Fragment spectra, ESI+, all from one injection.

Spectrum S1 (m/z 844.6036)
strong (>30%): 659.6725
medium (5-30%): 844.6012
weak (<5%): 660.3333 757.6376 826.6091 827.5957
Ion formula probably C46H87NO10P+. Class: Glycerophospholipids. This scan alone may not settle the call. (p = 0.80). Observed at 30.2 min.
Peaks: m/z 844.6012 C46H87NO10P+ precursor; m/z 659.6725 C45H87O2+ (loss of CNO8P)

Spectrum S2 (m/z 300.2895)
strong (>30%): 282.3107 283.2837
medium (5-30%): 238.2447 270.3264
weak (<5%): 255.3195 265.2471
Composition C18H38NO2+; not identified further. Some main peaks are unassigned, so the spectrum may be mixed. Observed at 30.3 min.

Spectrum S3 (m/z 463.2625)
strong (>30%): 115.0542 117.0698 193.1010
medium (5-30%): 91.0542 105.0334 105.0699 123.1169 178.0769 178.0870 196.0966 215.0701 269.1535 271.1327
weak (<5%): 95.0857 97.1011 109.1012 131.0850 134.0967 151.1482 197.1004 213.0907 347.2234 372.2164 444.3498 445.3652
By mass alone: 123.1169 C9H15+, 117.0698 C9H9+, 115.0542 C9H7+, 105.0699 C8H9+, 91.0542 C7H7+. Commonly read as 91.0542 (benzyl or tropylium), though other structures fit. Tentative formulas, best first: C25H39N2O4S+ 0.26. Observed at 30.3 min.

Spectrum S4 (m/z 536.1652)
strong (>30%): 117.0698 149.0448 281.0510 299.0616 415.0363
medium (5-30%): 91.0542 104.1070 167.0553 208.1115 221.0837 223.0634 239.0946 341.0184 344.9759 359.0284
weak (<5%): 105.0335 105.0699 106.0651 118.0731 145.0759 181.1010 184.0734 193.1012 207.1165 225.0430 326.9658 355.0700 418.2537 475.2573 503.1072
By mass alone: 117.0698 C9H9+, 104.1070 C5H14NO+, 91.0542 C7H7+. Observed at 30.4 min.

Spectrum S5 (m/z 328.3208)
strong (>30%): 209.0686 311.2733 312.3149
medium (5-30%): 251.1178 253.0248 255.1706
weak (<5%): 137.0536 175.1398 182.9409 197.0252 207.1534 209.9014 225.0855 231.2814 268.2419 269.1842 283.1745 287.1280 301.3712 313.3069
Ion formula probably C20H42NO2+. Some main peaks are unassigned, so the spectrum may be mixed. Observed at 30.4 min.

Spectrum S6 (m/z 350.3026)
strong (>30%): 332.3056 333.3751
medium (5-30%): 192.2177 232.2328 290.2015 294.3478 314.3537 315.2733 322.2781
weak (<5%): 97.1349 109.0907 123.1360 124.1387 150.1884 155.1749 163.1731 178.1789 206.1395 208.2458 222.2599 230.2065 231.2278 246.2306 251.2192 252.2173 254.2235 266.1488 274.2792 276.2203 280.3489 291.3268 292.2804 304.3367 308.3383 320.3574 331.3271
Composition C20H41NNaO2+; not identified further. Another ion of the same compound would help confirm this. Observed at 30.5 min.

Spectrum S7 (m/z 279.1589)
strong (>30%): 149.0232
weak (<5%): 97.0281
Ion C16H23O4+, likely [M+H]+ of C16H22O4; structure open. Class: Benzene and substituted derivatives. (p = 0.99). Observed at 30.7 min.
Possible structures for C16H22O4 [M+H]+ (probability): Dibutyl phthalate, CCCCOC(=O)c1ccccc1C(=O)OCCCC, p=0.30; Diisobutyl phthalate, CC(C)COC(=O)c1ccccc1C(=O)OCC(C)C, p=0.07; MEHP, CCCCC(CC)COC(=O)c1ccccc1C(=O)O, p=0.05; other, p=0.58
Peaks: m/z 149.0232 C8H5O3+ (loss of C8H18O)

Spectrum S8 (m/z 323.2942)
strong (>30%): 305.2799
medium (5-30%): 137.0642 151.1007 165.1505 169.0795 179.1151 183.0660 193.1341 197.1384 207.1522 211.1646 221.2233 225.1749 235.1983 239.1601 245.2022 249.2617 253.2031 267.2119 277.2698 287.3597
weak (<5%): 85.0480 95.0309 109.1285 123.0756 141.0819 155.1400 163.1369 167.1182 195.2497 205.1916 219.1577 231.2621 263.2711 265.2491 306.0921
Composition C21H39O2+; not identified further. This scan alone may not settle the call. Some main peaks are unassigned, so the spectrum may be mixed. Observed at 30.7 min.

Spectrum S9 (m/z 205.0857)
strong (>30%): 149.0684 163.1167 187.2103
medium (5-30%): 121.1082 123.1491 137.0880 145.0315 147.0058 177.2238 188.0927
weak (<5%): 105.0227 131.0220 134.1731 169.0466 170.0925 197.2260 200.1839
Ion formula probably C12H13O3+. This scan alone may not settle the call. Some main peaks are unassigned, so the spectrum may be mixed. Observed at 30.7 min.

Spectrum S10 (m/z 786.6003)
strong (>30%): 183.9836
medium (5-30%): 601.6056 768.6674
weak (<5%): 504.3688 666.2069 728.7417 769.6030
Ion formula probably C44H85NO8P+. This scan alone may not settle the call. Some main peaks are unassigned, so the spectrum may be mixed. Observed at 30.7 min.

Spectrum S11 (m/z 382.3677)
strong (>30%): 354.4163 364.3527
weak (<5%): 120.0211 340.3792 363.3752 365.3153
Ion formula probably C24H48NO2+. This scan alone may not settle the call. Some main peaks are unassigned, so the spectrum may be mixed. Observed at 30.8 min.

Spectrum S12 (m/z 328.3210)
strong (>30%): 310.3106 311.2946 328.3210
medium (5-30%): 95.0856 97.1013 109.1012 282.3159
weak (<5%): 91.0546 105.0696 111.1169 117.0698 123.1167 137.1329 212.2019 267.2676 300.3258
Tentatively NAE 18:0, CCCCCCCCCCCCCCCCCC(=O)NCCO or a related isomer (C20H41NO2, [M+H]+). Class: Organonitrogen compounds. (p = 0.69). Observed at 30.8 min.
Possible structures for C20H41NO2 [M+H]+ (probability): NAE 18:0, CCCCCCCCCCCCCCCCCC(=O)NCCO, p=0.69; other, p=0.31
Peaks: m/z 328.3210 C20H42NO2+ precursor; m/z 311.2946 C20H39O2+ (loss of NH3); m/z 310.3106 C20H40NO+ (loss of H2O); m/z 300.3258 C19H42NO+ (loss of CO); m/z 282.3159 C19H40N+ (loss of CH2O2); m/z 267.2676 C18H35O+ (loss of C2H7NO); m/z 123.1167 C9H15+; m/z 111.1169 C8H15+; m/z 109.1012 C8H13+; m/z 97.1013 C7H13+; m/z 95.0856 C7H11+

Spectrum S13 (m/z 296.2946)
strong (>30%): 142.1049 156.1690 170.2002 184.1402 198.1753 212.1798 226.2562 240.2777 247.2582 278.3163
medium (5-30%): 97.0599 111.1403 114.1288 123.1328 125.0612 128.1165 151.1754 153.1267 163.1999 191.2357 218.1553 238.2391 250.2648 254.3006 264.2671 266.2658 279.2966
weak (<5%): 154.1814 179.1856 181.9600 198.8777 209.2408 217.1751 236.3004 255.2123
Ion formula probably C19H38NO+. This scan alone may not settle the call. Some main peaks are unassigned, so the spectrum may be mixed. Observed at 30.8 min.

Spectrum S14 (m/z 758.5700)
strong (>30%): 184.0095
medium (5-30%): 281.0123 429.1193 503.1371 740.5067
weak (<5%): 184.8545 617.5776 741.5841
Ion formula probably C42H81NO8P+. Observed at 31.0 min.

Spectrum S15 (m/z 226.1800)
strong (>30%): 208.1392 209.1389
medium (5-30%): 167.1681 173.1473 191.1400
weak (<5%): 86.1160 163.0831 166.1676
Composition C13H24NO2+; not identified further. This scan alone may not settle the call. Some main peaks are unassigned, so the spectrum may be mixed. Observed at 31.0 min.

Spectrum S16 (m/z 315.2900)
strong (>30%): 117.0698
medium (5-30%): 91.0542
By mass alone: 91.0542 C7H7+. Tentative formulas, best first: C19H39O3+ 0.50. Observed at 31.0 min.

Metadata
Species: Homo sapiens
MS platform: LTQ Orbitrap Velos
Method: lipidomics, positive mode, LC-MS/MS, LTQ Orbitrap Velos
Treatment: icMERS-CoV infection
Extract: MPLEx chloroform/methanol, lipid phase
Time: 12 h
Material: primary human airway epithelial cells
Data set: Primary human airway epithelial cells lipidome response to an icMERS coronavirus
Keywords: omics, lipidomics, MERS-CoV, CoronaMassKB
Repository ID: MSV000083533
